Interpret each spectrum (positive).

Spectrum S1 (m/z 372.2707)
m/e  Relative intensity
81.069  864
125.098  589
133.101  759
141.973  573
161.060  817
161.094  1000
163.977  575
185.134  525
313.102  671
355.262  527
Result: Low-mass fragments fit 133.101 C10H13+.

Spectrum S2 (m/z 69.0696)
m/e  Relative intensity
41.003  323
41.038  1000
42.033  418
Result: Best ion formula, uncertain: C5H9+.
Fragment ions: 41.038 C3H5+ loss of C2H4

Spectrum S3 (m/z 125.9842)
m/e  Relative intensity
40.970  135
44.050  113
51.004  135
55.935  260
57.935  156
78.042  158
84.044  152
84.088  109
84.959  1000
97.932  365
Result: Likely inorganic or metal-containing ion.

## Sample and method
Source: Homo sapiens
Mass spectrometer: 6545 Q-TOF LC/MS
Title: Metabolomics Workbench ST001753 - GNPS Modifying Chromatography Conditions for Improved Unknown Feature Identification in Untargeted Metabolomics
